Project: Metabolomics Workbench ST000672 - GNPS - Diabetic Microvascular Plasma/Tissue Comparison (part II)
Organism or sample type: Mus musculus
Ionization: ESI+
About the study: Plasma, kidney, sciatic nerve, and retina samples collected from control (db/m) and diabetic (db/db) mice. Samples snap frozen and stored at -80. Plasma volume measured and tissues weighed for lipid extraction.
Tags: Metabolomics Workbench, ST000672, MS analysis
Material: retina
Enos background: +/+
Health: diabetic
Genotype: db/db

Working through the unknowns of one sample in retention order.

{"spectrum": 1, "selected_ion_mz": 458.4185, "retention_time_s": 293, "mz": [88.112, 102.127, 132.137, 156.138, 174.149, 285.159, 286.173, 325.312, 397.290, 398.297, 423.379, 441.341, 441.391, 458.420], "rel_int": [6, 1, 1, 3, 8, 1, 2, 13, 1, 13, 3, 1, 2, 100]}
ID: Best ion formula, uncertain: C27H56NO4+. A better scan would help confirm this. Estimated probability 0.67.
Fragment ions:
458.420 = C27H56NO4+ precursor
325.312 = C21H41O2+
174.149 = C9H20NO2+
156.138 = C9H18NO+
102.127 = C6H16N+
88.112 = C5H14N+

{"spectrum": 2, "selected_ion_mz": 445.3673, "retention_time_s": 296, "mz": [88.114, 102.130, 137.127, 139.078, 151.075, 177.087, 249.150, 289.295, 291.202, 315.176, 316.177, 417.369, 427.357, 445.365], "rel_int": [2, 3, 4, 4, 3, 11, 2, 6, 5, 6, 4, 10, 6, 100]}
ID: The ion is C29H49O3+. A better scan would help confirm this.

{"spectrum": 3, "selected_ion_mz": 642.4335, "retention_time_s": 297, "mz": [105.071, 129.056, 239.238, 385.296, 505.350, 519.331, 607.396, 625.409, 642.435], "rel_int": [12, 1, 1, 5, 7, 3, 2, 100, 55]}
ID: Best ion formula, uncertain: C38H60NO7+. Estimated probability 0.51.
Possible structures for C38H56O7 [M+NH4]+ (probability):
CCCCCCCCCCCCCCCC(=O)OCC(O)C1OC(c2ccc(C)cc2)OC2COC(c3ccc(C)cc3)OC21 (in silico), p=10%
other, p=90%
Fragment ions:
642.435 = C38H60NO7+ precursor
625.409 = C38H57O7+
505.350 = C30H49O6+
385.296 = C22H41O5+
105.071 = C8H9+

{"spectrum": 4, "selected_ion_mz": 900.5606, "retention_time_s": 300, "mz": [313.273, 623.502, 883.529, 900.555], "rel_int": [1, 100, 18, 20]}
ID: Ion C47H83NO13P+, likely [M+NH4]+ of C47H79O13P; structure open. Class: Glycerophospholipids. Estimated probability 0.90.
Fragment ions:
900.555 = C47H83NO13P+ precursor
883.529 = C47H80O13P+

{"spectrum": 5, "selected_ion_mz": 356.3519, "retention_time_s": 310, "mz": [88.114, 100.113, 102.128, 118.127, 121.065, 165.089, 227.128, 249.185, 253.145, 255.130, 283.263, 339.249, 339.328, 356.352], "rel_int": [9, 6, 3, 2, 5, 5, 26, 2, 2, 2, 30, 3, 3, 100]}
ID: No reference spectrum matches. No formula scored well. Fragments with one fitting formula: 121.065 C8H9O+, 102.128 C6H16N+.

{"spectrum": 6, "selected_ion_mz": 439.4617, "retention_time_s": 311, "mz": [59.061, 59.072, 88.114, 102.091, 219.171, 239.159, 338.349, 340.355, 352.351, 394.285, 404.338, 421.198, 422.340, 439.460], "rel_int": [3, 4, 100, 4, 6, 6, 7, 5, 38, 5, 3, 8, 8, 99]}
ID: The ion is C28H59N2O+. A better scan would help confirm this.

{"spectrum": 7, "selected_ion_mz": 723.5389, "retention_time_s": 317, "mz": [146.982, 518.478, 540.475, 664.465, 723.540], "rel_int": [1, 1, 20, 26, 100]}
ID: Tentatively the lipid SM 34:2;O2 (C39H77N2O6P, [M+Na]+). Estimated probability 0.55.
Fragment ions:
723.540 = C39H77N2NaO6P+ precursor
664.465 = C36H68NNaO6P+

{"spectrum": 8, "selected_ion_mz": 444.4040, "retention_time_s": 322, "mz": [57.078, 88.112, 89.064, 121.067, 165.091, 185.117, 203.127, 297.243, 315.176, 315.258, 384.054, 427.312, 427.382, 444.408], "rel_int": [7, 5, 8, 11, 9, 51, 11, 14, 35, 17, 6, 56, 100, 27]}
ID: The ion is C26H54NO4+. A better scan would help confirm this.

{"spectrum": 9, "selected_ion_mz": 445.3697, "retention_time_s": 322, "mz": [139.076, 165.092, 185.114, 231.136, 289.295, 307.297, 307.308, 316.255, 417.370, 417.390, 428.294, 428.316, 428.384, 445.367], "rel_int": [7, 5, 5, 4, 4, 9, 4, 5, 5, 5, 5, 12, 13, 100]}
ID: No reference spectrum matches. No formula scored well. Fragments with one fitting formula: 165.092 C10H13O2+.

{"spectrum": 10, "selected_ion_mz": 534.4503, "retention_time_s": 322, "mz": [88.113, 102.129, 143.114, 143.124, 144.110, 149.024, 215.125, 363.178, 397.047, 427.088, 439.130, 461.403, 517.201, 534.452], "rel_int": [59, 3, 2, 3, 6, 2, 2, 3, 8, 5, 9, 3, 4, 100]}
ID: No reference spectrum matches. Candidate ion formulas, none certain: C33H60NO4+ (38% of fragment height). Fragments with one fitting formula: 88.113 C5H14N+.

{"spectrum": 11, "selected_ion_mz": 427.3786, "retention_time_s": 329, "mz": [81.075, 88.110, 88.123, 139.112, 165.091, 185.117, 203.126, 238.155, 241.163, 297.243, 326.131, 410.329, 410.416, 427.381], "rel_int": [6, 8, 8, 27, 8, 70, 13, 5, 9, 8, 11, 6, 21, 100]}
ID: Ion C26H51O4+, likely [M+H]+ of C26H50O4; structure open. Class: Fatty Acyls. A better scan would help confirm this. Estimated probability 0.93.
Possible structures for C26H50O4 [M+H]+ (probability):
Dioctyl sebacate, CCCCCCCCOC(=O)CCCCCCCCC(=O)OCCCCCCCC, p=30%
bis (2ethylhexyl) sebacate, CCCCC(CC)COC(=O)CCCCCCCCC(=O)OCC(CC)CCCC, p=7%
10-O-(2-ethylhexyl) 1-O-octyl decanedioate, CCCCCCCCOC(=O)CCCCCCCCC(=O)OCC(CC)CCCC, p=5%
bis(6-methylheptyl) decanedioate, CC(C)CCCCCOC(=O)CCCCCCCCC(=O)OCCCCCC(C)C, p=3%
other, p=55%
Fragment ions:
427.381 = C26H51O4+ precursor
297.243 = C18H33O3+
185.117 = C10H17O3+
165.091 = C10H13O2+
139.112 = C9H15O+

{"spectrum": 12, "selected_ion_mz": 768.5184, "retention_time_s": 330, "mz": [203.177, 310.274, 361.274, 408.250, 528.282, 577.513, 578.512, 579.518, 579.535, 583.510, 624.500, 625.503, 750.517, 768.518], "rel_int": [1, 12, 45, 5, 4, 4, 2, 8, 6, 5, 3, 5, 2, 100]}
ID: Tentatively the lipid PS O-36:5 (C42H74NO9P, [M+H]+). Estimated probability 0.53.
Fragment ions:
768.518 = C42H75NO9P+ precursor
624.500 = C40H66NO4+
583.510 = C39H67O3+
579.535 = C37H71O4+
578.512 = C36H68NO4+
408.250 = C19H39NO6P+
361.274 = C23H37O3+
310.274 = C19H36NO2+

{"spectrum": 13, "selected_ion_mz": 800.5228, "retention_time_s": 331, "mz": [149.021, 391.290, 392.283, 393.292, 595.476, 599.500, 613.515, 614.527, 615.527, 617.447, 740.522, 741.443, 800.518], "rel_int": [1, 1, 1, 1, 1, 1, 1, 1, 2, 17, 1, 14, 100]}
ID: Tentatively the lipid PC 36:6 (C44H76NO8P, [M+Na]+). Estimated probability 0.58.
Fragment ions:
800.518 = C44H76NNaO8P+ precursor
741.443 = C41H67NaO8P+

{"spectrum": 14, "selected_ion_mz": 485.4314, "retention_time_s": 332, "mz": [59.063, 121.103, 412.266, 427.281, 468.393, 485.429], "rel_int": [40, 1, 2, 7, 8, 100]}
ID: Best ion formula, uncertain: C28H57N2O4+. This ion alone may not settle the call.

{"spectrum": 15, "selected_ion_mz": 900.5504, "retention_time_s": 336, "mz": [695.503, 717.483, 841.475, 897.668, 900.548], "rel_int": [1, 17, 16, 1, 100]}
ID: Likely the lipid PC 44:12 (C52H80NO8P, [M+Na]+). This ion alone may not settle the call. Estimated probability 0.82.
Fragment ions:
900.548 = C52H80NNaO8P+ precursor
841.475 = C49H71NaO8P+

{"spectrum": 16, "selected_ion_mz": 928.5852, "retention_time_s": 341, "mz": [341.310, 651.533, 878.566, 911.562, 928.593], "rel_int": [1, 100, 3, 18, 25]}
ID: Tentatively the lipid PI 40:6 (C49H83O13P, [M+NH4]+). Estimated probability 0.58.
Fragment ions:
928.593 = C49H87NO13P+ precursor
911.562 = C49H84O13P+

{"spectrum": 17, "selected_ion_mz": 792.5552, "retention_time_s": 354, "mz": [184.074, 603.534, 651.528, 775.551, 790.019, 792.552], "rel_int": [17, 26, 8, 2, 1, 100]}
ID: The ion is C45H79NO8P+. Class: Glycerophospholipids. A better scan would help confirm this. Estimated probability 0.92.
Fragment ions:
792.552 = C45H79NO8P+ precursor
603.534 = C39H71O4+
184.074 = C5H15NO4P+

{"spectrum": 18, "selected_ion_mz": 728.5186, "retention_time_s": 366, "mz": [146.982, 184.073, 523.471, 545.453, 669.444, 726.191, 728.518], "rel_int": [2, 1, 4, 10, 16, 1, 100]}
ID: Ion C38H76NNaO8P+, likely [M+Na]+ of C38H76NO8P; structure open. Estimated probability 0.75.
Fragment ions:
728.518 = C38H76NNaO8P+ precursor
669.444 = C35H67NaO8P+
545.453 = C33H62NaO4+
146.982 = C2H5NaO4P+

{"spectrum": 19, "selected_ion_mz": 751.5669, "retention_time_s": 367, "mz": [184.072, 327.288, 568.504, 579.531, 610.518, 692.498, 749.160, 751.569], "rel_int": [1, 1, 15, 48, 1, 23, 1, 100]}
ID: Best ion formula, uncertain: C41H81N2NaO6P+.

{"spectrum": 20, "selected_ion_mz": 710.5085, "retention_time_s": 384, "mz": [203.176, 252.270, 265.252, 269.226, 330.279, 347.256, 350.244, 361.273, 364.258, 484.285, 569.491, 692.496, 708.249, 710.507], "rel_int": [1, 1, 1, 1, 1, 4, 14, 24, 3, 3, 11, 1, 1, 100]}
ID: Best ion formula, uncertain: C40H73NO7P+.
Fragment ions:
710.507 = C40H73NO7P+ precursor
569.491 = C38H65O3+
361.273 = C23H37O3+
350.244 = C17H37NO4P+
347.256 = C22H35O3+
269.226 = C20H29+
265.252 = C18H33O+

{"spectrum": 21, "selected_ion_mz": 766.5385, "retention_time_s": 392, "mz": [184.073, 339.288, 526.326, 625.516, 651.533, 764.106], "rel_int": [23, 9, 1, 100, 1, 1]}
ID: The ion is C43H77NO8P+.

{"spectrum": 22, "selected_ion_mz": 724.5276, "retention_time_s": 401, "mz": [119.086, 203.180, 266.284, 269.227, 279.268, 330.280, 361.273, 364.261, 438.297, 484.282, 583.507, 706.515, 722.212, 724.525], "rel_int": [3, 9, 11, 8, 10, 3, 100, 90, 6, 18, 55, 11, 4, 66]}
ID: Tentatively the lipid PE O-36:5 (C41H74NO7P, [M+H]+). Estimated probability 0.59.
Fragment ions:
724.525 = C41H75NO7P+ precursor
706.515 = C41H73NO6P+
583.507 = C39H67O3+
484.282 = C25H43NO6P+
438.297 = C21H45NO6P+
364.261 = C18H39NO4P+
361.273 = C23H37O3+
279.268 = C19H35O+
269.227 = C20H29+
266.284 = C18H36N+
203.180 = C15H23+

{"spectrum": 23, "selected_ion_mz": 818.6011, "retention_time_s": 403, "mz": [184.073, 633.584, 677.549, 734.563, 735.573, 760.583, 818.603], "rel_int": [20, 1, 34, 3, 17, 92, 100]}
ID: Best ion formula, uncertain: C48H85NO7P+. A better scan would help confirm this.

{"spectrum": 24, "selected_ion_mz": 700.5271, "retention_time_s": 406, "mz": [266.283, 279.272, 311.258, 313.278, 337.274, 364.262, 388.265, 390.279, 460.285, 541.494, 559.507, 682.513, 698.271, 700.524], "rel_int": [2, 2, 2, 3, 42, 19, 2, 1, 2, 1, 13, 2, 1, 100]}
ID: Tentatively the lipid PE O-34:3 (C39H74NO7P, [M+H]+). Estimated probability 0.58.
Fragment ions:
700.524 = C39H75NO7P+ precursor
559.507 = C37H67O3+
337.274 = C21H37O3+
311.258 = C19H35O3+
266.283 = C18H36N+

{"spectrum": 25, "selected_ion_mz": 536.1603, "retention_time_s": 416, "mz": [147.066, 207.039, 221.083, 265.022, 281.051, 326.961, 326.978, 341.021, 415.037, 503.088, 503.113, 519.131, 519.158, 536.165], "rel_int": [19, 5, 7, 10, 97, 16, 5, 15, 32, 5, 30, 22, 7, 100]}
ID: Reads as siloxane background ion. Estimated probability 0.95.

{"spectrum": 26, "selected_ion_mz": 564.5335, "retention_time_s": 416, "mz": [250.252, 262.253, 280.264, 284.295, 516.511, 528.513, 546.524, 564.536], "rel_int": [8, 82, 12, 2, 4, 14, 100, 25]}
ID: Tentatively the lipid Cer 36:2;O2 (C36H69NO3, [M+H]+). Estimated probability 0.58.
Fragment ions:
564.536 = C36H70NO3+ precursor
546.524 = C36H68NO2+
528.513 = C36H66NO+
280.264 = C18H34NO+
262.253 = C18H32N+
250.252 = C17H32N+

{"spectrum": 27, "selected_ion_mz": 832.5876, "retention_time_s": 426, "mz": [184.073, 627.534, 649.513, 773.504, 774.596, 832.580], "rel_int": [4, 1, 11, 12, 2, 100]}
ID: Best ion formula, uncertain: C46H84NNaO8P+. Estimated probability 0.80.

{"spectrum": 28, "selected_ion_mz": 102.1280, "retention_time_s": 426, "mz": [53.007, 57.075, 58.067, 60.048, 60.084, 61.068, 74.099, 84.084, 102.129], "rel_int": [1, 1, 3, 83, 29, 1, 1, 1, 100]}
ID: Best ion formula, uncertain: C6H16N+.

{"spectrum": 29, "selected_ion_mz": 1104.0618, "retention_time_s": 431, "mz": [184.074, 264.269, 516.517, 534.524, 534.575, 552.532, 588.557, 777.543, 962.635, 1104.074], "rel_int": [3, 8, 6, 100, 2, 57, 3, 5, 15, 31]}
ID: Best ion formula, uncertain: C70H139N2O6+. Some main peaks are unassigned, so the spectrum may be mixed.
